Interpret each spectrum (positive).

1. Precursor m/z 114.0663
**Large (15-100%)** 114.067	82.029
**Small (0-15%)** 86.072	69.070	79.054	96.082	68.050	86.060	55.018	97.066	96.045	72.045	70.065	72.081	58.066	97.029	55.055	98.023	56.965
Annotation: The ion is C4H8N3O+. The spectrum may be mixed. Retention 13.2 min. Energy setting: 32.

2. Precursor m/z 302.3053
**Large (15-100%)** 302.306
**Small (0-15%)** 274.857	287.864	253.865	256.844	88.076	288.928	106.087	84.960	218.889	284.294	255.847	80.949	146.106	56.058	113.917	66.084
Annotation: Tentative composition C18H40NO2+. The spectrum may be mixed. Retention 13.2 min. Energy setting: 32.

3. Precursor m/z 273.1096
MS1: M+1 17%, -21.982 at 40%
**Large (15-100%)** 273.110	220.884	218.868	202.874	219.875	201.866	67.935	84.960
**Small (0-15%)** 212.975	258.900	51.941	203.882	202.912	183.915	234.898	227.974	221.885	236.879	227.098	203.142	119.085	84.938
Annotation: Likely inorganic or metal-containing ion. Estimated probability 0.80. Retention 13.2 min. Energy setting: 32.

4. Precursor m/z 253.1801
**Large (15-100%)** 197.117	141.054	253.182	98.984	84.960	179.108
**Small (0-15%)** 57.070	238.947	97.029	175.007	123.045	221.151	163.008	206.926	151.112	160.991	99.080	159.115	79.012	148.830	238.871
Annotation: C15H25O3+; most likely C15H24O3 as [M+H]+. No structure assigned. Estimated probability 0.89. The spectrum may be mixed. Retention 13.2 min. Energy setting: 32.
Ranked candidates for C15H24O3 [M+H]+: 5,7-ditert-butyl-8-oxabicyclo[3.2.1]octane-3,6-dione, CC(C)(C)C1C(=O)C2(C(C)(C)C)CC(=O)CC1O2: 0.09; CC(C)(C)CC(=O)C=CC=CC(=O)OC(C)(C)C (in silico): 0.04; none of these: 0.87
Assigned peaks: 253.182 precursor; 197.117 C11H17O3+ (loss of C4H8); 179.108 C11H15O2+ (loss of C4H10O); 141.054 C7H9O3+ (loss of C8H16); 123.045 C7H7O2+ (loss of C8H18O); 97.029 C5H5O2+ (loss of C10H20O); 57.070 C4H9+ (loss of C11H16O3)

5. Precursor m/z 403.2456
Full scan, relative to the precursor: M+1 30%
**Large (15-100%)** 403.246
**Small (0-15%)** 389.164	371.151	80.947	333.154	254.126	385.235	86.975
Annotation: Tentative composition C22H36NaO5+. Retention 13.2 min. Energy setting: 32.

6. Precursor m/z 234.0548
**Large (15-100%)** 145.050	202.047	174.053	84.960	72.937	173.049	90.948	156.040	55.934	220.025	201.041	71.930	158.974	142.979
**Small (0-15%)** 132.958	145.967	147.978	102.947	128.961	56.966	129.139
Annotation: Fragments with one fitting formula: 145.050 C6H9O4+. The spectrum may be mixed. Retention 13.3 min. Energy setting: 32.

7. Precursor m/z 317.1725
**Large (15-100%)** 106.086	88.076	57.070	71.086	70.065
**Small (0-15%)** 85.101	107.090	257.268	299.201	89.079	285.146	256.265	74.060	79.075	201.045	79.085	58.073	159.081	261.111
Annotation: Fragments with one fitting formula: 106.086 C4H12NO2+, 88.076 C4H10NO+, 85.101 C6H13+, 71.086 C5H11+, 70.065 C4H8N+, 57.070 C4H9+. Often a marker: 70.065 (proline immonium); isomers are possible. The spectrum may be mixed. Retention 13.3 min. Energy setting: 32.

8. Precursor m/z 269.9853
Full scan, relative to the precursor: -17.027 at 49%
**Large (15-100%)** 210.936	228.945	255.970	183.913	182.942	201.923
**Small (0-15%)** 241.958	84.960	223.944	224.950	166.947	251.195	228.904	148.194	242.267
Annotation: Likely inorganic or metal-containing ion. Estimated probability 0.80. Retention 13.3 min. Energy setting: 32.

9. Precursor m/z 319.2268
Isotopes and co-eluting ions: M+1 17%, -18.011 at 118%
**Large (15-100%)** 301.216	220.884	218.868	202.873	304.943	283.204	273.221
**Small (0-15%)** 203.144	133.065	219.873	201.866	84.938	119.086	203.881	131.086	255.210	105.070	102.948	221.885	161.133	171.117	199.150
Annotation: The ion is C20H31O3+. Retention 13.3 min. Energy setting: 32.

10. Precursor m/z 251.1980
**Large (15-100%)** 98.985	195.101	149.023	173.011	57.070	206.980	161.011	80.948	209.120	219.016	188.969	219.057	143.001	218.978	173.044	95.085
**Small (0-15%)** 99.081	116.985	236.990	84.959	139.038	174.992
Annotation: Fragments with one fitting formula: 99.081 C6H11O+, 57.070 C4H9+. The spectrum may be mixed. Retention 13.3 min. Energy setting: 32.

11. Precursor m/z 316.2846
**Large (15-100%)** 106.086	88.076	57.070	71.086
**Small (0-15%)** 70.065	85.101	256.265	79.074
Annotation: C18H38NO3+; most likely C18H37NO3 as [M+H]+. No structure assigned. Estimated probability 0.71. The spectrum may be mixed. Retention 13.3 min. Energy setting: 32.
Ranked candidates for C18H37NO3 [M+H]+: N,N-bis(2-hydroxyethyl)tetradecanamide, CCCCCCCCCCCCCC(=O)N(CCO)CCO: 0.25; none of these: 0.75
Assigned peaks: 106.086 C4H12NO2+; 88.076 C4H10NO+; 85.101 C6H13+; 71.086 C5H11+; 70.065 C4H8N+; 57.070 C4H9+

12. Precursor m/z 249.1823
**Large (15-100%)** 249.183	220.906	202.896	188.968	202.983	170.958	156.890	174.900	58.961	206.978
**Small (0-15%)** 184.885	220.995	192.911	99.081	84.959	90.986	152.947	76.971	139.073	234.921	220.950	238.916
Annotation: Likely inorganic or metal-containing ion. Estimated probability 0.80. The spectrum may be mixed. Retention 13.3 min. Energy setting: 32.

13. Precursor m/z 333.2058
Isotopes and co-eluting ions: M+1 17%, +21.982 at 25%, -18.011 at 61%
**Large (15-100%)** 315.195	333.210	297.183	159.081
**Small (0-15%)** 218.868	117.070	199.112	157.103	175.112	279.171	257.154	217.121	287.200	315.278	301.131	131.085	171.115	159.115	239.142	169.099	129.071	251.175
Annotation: Losses from the precursor: H2O to 315.195. Fragments with one fitting formula: 131.085 C10H11+, 117.070 C9H9+. Retention 13.3 min. Energy setting: 32.

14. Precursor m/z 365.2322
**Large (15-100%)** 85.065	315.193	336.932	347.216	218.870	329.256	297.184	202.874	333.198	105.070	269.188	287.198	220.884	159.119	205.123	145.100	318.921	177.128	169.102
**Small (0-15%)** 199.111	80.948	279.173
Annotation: The ion is C21H33O5+. Another ion of the same compound would help confirm this. The spectrum may be mixed. Retention 13.3 min. Energy setting: 32.

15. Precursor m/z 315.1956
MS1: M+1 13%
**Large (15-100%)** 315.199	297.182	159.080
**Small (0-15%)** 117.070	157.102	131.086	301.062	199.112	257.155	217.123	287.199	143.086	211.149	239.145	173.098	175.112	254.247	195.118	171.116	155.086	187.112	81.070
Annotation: Fragments with one fitting formula: 157.102 C12H13+, 155.086 C12H11+, 143.086 C11H11+, 131.086 C10H11+, 117.070 C9H9+, 81.070 C6H9+. Retention 13.3 min. Energy setting: 32.

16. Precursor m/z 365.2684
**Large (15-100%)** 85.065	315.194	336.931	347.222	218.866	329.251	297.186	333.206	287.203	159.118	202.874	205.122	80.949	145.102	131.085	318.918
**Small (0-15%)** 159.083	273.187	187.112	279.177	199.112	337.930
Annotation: Tentative composition C22H37O4+. Some main peaks are unassigned, so the spectrum may be mixed. The spectrum may be mixed. Retention 13.3 min. Energy setting: 32.

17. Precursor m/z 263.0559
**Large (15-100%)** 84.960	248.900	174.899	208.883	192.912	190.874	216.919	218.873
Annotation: Likely inorganic or metal-containing ion. Estimated probability 0.80. The spectrum may be mixed. Retention 13.3 min. Energy setting: 32.

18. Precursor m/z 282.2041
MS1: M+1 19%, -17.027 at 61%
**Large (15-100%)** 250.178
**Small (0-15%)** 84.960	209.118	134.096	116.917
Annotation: Tentative composition C14H29NNaO3+. A better scan would help confirm this. Estimated probability 0.78. Retention 13.3 min. Energy setting: 32.
Assigned peaks: 250.178 C13H25NNaO2+ (loss of CH4O); 134.096 C9H12N+ (loss of C5H17NaO3)

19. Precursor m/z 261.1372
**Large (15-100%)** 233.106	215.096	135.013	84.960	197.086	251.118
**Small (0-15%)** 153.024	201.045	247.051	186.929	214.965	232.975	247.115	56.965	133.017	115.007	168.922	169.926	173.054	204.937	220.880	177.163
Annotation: Likely metal adduct ion. A better scan would help confirm this. Estimated probability 0.73. The spectrum may be mixed. Retention 13.3 min. Energy setting: 32.

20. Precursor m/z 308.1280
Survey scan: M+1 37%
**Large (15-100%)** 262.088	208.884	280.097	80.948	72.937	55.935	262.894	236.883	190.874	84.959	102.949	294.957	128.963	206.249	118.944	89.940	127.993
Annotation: Likely iron adduct ion: FeC12H28O5+. A better scan would help confirm this. Estimated probability 0.91. Retention 13.3 min. Energy setting: 32.

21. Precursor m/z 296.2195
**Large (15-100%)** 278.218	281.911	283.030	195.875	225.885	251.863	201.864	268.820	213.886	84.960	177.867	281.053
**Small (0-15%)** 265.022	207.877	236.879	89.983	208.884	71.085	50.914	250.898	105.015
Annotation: Likely inorganic or metal-containing ion. A better scan would help confirm this. Estimated probability 0.78. The spectrum may be mixed. Retention 13.3 min. Energy setting: 32.

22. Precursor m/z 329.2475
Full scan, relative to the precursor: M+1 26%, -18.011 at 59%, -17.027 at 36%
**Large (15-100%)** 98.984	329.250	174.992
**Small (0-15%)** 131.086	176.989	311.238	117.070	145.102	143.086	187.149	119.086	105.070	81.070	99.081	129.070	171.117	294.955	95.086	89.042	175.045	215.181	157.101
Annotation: Fragments with one fitting formula: 143.086 C11H11+, 131.086 C10H11+, 119.086 C9H11+, 117.070 C9H9+, 105.070 C8H9+, 81.070 C6H9+. Retention 13.3 min. Energy setting: 32.

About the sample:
Organism: Homo sapiens
MS platform: Thermo Q Exactive HF-X Orbitrap
Birth outcome: Live birth
Clinical group: normal semen quality
Material: seminal plasma
Run details: chromatography: Reversed phase; Acquity UPLC HSS T3 C18 (100 x 2.1mm, 1.8um); seminal quality: NSQ
Project: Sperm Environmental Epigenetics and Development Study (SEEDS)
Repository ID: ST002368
